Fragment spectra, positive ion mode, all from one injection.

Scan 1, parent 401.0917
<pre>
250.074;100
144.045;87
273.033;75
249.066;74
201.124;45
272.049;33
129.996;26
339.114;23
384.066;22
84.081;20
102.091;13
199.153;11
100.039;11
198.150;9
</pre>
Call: C18H17N4O5S+; most likely C18H16N4O5S as [M+H]+. No structure assigned. Confidence 0.76. RT 3.9 min.
Possible structures for C18H16N4O5S [M+H]+ (probability): NC(=O)CCC(NC(=O)c1csc(C(=O)c2c[nH]c3ccccc23)n1)C(=O)O (in silico): 12% | something else: 88%
Assigned peaks: 384.066 C18H14N3O5S+ loss of NH3 | 273.033 C13H9N2O3S+ | 272.049 C13H10N3O2S+ | 144.045 C9H6NO+ | 129.996 C4H4NO2S+ | 100.039 C4H6NO2+ | 84.081 C5H10N+

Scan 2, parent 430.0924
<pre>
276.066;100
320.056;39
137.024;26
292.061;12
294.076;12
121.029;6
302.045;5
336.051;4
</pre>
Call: Ranked ion formulas (unconfirmed): C24H16NO7+ 0.85; C16H20N3O9S+ 0.13. Assuming C24H16NO7+: fragments: 336.051 C18H10NO6+, 320.056 C18H10NO5+, 294.076 C17H12NO4+, 292.061 C17H10NO4+, 276.066 C17H10NO3+, 137.024 C7H5O3+, 121.029 C7H5O2+. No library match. RT 4.1 min.

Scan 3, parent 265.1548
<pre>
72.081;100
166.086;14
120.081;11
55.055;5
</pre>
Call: Likely Valylphenylalanine, CC(C)C(N)C(=O)NC(Cc1ccccc1)C(=O)O or a close isomer (C14H20N2O3, [M+H]+). Confidence 0.77. RT 4.2 min.
Possible structures for C14H20N2O3 [M+H]+ (probability): Valylphenylalanine, CC(C)C(N)C(=O)NC(Cc1ccccc1)C(=O)O: 77% | something else: 23%
Assigned peaks: 166.086 C9H12NO2+ loss of C5H9NO | 120.081 C8H10N+ | 72.081 C4H10N+ | 55.055 C4H7+

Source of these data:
Organism listed for the study: Bacteria
MS platform: Q Exactive
Strain: JB182
Study: Cheese culture extracts 20190516
Accession: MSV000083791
